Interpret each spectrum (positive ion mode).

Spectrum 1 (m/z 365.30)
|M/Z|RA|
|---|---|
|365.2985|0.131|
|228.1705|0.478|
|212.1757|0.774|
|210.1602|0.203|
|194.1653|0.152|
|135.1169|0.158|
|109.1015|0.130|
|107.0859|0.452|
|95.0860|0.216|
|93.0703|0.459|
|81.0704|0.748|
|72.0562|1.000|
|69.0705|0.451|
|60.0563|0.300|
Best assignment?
Ion formula probably C21H38N3O2+. The selected precursor is its M+1 isotope peak. Estimated probability 0.64. Retention time: 4.0 min.

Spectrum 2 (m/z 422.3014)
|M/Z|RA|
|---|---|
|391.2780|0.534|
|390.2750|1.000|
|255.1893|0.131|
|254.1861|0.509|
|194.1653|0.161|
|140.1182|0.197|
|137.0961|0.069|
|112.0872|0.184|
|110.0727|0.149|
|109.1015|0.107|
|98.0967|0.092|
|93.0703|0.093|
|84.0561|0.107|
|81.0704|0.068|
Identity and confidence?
Fragments with one fitting formula: 140.1182 C7H14N3+, 137.0961 C9H13O+, 112.0872 C5H10N3+, 109.1015 C8H13+, 98.0967 C6H12N+, 93.0703 C7H9+, 84.0561 C3H6N3+, 81.0704 C6H9+. Formula: undetermined. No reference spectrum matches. Retention time: 4.0 min.

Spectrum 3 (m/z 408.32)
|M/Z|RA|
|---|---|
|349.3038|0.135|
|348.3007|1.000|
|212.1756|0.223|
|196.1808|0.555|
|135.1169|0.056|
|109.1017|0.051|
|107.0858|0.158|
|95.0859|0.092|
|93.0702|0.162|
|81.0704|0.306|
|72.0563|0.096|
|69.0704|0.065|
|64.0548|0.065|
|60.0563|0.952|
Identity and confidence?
Fragments with one fitting formula: 109.1017 C8H13+, 107.0858 C8H11+, 95.0859 C7H11+, 93.0702 C7H9+, 81.0704 C6H9+, 69.0704 C5H9+. Formula: undetermined. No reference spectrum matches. Retention time: 4.0 min.

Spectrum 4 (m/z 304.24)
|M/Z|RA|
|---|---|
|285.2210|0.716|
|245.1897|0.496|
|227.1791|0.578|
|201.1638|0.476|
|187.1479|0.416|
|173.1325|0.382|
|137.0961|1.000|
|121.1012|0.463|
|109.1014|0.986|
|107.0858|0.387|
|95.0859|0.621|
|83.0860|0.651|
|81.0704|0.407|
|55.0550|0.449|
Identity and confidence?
Fragments with one fitting formula: 173.1325 C13H17+, 137.0961 C9H13O+, 109.1014 C8H13+, 107.0858 C8H11+, 95.0859 C7H11+, 83.0860 C6H11+, 81.0704 C6H9+. Formula: undetermined. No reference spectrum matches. Retention time: 4.0 min.

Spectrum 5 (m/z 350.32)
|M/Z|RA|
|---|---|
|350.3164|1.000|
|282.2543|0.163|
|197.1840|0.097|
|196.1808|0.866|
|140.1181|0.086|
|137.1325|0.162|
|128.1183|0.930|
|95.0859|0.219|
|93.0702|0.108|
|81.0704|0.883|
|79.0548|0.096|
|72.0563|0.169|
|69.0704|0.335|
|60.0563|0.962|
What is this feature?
Fragments with one fitting formula: 140.1181 C7H14N3+, 137.1325 C10H17+, 128.1183 C6H14N3+, 95.0859 C7H11+, 93.0702 C7H9+, 81.0704 C6H9+, 79.0548 C6H7+, 69.0704 C5H9+. Formula: undetermined. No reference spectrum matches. Retention time: 4.0 min.

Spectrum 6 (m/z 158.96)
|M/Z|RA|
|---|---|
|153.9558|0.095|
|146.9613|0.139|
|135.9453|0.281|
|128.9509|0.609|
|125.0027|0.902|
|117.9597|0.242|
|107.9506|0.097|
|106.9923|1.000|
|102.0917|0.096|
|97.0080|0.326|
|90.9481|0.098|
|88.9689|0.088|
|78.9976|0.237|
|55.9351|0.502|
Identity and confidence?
Reads as calcium adduct ion (CaC4H2NO2Na+). Estimated probability 0.69. Retention time: 4.0 min.

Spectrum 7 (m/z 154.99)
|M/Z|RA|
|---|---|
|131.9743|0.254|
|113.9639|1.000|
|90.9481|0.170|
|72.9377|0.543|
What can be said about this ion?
Likely inorganic or metal-containing ion. Estimated probability 0.80. Retention time: 4.0 min.

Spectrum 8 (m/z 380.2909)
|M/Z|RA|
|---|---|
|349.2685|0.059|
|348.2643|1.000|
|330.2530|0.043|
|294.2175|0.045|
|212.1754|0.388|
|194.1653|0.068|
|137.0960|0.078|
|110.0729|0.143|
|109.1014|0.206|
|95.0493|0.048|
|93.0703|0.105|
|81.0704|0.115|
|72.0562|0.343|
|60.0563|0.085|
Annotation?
Fragments with one fitting formula: 137.0960 C9H13O+, 109.1014 C8H13+, 93.0703 C7H9+, 81.0704 C6H9+, 72.0562 C2H6N3+. Formula: undetermined. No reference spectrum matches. Retention time: 4.0 min.

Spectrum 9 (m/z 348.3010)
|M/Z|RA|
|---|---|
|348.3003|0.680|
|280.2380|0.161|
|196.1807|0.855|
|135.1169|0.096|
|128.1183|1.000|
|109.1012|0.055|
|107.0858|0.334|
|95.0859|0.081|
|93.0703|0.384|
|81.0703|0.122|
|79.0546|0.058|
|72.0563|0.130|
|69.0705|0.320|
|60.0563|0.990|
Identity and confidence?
Fragments with one fitting formula: 128.1183 C6H14N3+, 109.1012 C8H13+, 107.0858 C8H11+, 95.0859 C7H11+, 93.0703 C7H9+, 81.0703 C6H9+, 79.0546 C6H7+, 69.0705 C5H9+. Formula: undetermined. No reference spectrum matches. Retention time: 4.0 min.

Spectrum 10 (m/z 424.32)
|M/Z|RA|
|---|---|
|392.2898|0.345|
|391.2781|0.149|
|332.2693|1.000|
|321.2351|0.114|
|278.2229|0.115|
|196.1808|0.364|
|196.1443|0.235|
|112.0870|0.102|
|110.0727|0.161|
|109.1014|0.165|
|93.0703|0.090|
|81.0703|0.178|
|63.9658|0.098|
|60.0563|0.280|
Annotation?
Fragments with one fitting formula: 112.0870 C5H10N3+, 109.1014 C8H13+, 93.0703 C7H9+, 81.0703 C6H9+. Formula: undetermined. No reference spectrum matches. Retention time: 4.1 min.

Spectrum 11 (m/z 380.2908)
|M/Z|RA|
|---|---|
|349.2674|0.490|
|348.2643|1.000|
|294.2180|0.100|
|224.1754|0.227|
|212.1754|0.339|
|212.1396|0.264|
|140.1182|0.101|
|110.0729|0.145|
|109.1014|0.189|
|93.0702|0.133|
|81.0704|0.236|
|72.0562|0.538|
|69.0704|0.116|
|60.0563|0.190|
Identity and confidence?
Fragments with one fitting formula: 140.1182 C7H14N3+, 109.1014 C8H13+, 93.0702 C7H9+, 81.0704 C6H9+, 72.0562 C2H6N3+, 69.0704 C5H9+. Formula: undetermined. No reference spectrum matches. Retention time: 4.1 min.

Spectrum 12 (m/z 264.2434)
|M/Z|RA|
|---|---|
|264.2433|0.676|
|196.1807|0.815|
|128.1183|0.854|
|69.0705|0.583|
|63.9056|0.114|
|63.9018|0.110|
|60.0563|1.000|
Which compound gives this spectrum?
Fragments with one fitting formula: 128.1183 C6H14N3+, 69.0705 C5H9+. Formula: undetermined. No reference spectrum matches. Retention time: 4.1 min.

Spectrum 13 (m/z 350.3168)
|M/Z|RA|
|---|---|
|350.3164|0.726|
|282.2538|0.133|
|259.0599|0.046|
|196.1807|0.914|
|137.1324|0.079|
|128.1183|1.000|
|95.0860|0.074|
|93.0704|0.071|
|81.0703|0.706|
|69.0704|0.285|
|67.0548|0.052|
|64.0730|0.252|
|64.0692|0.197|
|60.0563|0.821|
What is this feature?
Fragments with one fitting formula: 137.1324 C10H17+, 128.1183 C6H14N3+, 95.0860 C7H11+, 93.0704 C7H9+, 81.0703 C6H9+, 69.0704 C5H9+, 67.0548 C5H7+. Formula: undetermined. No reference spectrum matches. Retention time: 4.1 min.

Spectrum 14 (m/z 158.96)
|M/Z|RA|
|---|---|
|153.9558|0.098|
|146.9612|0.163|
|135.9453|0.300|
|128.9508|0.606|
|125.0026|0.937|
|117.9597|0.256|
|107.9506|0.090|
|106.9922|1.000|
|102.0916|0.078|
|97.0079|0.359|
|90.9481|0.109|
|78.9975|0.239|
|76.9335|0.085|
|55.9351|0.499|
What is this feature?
Reads as calcium adduct ion (CaC4H2NO2Na+). Estimated probability 0.69. Retention time: 4.1 min.

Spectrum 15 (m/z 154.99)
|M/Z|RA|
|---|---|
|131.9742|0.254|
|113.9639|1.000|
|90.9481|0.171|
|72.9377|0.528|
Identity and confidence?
Likely inorganic or metal-containing ion. Estimated probability 0.80. Retention time: 4.1 min.

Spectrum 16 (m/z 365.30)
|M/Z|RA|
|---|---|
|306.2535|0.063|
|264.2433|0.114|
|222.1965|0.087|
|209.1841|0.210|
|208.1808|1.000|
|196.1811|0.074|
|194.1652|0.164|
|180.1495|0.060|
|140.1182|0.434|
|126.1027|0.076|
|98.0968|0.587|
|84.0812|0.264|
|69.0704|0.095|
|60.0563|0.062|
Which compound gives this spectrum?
C21H38N3O2+; most likely C21H37N3O2 as [M+H]+. No structure assigned. The selected precursor is its M+1 isotope peak. Estimated probability 0.73. Retention time: 4.1 min.

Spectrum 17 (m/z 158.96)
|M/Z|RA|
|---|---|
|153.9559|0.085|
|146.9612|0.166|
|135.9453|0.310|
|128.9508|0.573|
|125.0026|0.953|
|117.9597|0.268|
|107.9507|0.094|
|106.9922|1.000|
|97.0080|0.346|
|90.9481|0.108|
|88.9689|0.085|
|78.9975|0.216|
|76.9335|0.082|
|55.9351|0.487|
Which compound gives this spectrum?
Reads as calcium adduct ion (CaC4H2NO2Na+). Estimated probability 0.69. Retention time: 4.1 min.

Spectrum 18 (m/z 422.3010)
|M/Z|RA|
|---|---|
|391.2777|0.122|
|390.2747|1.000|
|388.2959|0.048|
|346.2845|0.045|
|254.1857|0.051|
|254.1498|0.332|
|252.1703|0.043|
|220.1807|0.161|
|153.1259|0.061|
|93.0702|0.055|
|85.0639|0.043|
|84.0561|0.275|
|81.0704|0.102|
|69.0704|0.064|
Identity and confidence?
Fragments with one fitting formula: 93.0702 C7H9+, 84.0561 C3H6N3+, 81.0704 C6H9+, 69.0704 C5H9+. Formula: undetermined. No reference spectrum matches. Retention time: 4.1 min.

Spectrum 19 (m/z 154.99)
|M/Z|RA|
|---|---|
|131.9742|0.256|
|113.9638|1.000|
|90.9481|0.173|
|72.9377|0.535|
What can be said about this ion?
Likely inorganic or metal-containing ion. Estimated probability 0.80. Retention time: 4.2 min.

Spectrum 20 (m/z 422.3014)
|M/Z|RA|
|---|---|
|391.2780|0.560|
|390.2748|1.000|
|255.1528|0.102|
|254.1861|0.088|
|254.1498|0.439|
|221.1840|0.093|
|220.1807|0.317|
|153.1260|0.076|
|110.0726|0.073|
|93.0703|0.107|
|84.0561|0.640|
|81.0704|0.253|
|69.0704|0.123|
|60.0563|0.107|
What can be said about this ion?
Fragments with one fitting formula: 93.0703 C7H9+, 84.0561 C3H6N3+, 81.0704 C6H9+, 69.0704 C5H9+. Formula: undetermined. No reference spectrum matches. Retention time: 4.2 min.

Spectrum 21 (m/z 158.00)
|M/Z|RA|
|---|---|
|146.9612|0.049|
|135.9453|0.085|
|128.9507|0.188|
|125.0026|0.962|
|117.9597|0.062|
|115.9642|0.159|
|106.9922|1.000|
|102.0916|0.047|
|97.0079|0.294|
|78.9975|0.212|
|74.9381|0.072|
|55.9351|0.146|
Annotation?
Likely inorganic or metal-containing ion. A better scan would help confirm this. Estimated probability 0.78. Retention time: 4.2 min.

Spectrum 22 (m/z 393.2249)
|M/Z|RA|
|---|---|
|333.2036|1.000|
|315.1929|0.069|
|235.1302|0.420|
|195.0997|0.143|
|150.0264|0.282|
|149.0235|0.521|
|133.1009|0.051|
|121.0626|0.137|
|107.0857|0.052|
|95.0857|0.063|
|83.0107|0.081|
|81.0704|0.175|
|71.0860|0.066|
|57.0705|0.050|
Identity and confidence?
Fragments with one fitting formula: 133.1009 C10H13+, 107.0857 C8H11+, 95.0857 C7H11+, 81.0704 C6H9+, 71.0860 C5H11+. Formula: undetermined. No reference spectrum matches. Retention time: 4.2 min.

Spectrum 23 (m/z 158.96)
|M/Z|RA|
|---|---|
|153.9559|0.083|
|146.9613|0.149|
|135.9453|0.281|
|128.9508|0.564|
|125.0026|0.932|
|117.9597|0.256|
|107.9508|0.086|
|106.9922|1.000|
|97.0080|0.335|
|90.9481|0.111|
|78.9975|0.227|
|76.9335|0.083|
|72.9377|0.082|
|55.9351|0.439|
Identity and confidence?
Reads as calcium adduct ion (CaC4H2NO2Na+). Estimated probability 0.69. Retention time: 4.2 min.

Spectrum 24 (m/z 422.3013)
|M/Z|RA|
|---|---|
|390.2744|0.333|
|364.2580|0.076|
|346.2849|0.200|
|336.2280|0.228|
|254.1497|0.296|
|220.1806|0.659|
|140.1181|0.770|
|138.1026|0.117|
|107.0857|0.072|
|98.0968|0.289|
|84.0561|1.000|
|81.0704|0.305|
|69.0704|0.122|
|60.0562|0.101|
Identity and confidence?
Fragments with one fitting formula: 140.1181 C7H14N3+, 138.1026 C7H12N3+, 107.0857 C8H11+, 98.0968 C6H12N+, 84.0561 C3H6N3+, 81.0704 C6H9+, 69.0704 C5H9+. Formula: undetermined. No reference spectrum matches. Retention time: 4.2 min.

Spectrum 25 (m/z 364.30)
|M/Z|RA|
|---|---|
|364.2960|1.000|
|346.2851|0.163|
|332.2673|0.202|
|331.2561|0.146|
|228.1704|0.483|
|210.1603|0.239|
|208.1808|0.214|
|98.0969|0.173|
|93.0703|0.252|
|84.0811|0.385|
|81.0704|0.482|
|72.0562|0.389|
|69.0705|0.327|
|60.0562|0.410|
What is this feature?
Fragments with one fitting formula: 98.0969 C6H12N+, 93.0703 C7H9+, 84.0811 C5H10N+, 81.0704 C6H9+, 69.0705 C5H9+. Commonly read as 84.0811 (lysine or pipecolate immonium), though other structures fit. Formula: undetermined. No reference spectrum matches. Retention time: 4.2 min.

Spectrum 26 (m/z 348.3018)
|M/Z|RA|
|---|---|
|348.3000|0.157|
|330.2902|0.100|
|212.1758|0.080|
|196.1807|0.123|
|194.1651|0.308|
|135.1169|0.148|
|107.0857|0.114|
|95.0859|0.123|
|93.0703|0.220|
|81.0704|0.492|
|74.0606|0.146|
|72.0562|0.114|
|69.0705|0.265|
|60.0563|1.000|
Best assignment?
Fragments with one fitting formula: 107.0857 C8H11+, 95.0859 C7H11+, 93.0703 C7H9+, 81.0704 C6H9+, 74.0606 C3H8NO+, 72.0562 C2H6N3+, 69.0705 C5H9+. Formula: undetermined. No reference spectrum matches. Retention time: 4.2 min.

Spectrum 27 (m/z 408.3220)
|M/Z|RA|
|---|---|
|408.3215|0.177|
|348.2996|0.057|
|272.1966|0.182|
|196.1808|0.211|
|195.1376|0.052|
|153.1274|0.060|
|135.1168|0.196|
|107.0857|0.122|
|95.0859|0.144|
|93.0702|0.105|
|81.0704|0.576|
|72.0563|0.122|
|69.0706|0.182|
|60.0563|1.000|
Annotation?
Fragments with one fitting formula: 153.1274 C10H17O+, 107.0857 C8H11+, 95.0859 C7H11+, 93.0702 C7H9+, 81.0704 C6H9+, 69.0706 C5H9+. Formula: undetermined. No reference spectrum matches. Retention time: 4.2 min.

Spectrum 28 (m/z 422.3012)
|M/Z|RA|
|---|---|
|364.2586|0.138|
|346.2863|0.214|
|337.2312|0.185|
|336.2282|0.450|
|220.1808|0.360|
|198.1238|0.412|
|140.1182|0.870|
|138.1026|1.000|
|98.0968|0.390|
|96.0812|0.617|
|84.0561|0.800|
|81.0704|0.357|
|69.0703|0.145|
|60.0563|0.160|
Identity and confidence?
Fragments with one fitting formula: 140.1182 C7H14N3+, 138.1026 C7H12N3+, 98.0968 C6H12N+, 96.0812 C6H10N+, 84.0561 C3H6N3+, 81.0704 C6H9+, 69.0703 C5H9+. Formula: undetermined. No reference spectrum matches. Retention time: 4.2 min.

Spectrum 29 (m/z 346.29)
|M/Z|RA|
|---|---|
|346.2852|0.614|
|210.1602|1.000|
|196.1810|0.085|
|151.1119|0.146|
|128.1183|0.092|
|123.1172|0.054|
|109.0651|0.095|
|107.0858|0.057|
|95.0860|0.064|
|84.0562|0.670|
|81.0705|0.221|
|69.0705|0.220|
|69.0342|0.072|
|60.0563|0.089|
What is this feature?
Fragments with one fitting formula: 128.1183 C6H14N3+, 123.1172 C9H15+, 109.0651 C7H9O+, 107.0858 C8H11+, 95.0860 C7H11+, 84.0562 C3H6N3+, 81.0705 C6H9+, 69.0705 C5H9+, 69.0342 C4H5O+. Formula: undetermined. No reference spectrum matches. Retention time: 4.2 min.

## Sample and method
Organism: Euphorbiaceae
Mass spectrometer: Q-Exactive Plus
Preparation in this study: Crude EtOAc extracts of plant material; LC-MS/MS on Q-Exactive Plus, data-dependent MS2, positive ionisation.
Method: Q-Exactive Plus, ddMS2, positive mode
Material: plant crude extract
Setting: New Caledonia
Extract: ethyl acetate
Dataset: New Caledonian Euphorbiaceae part2
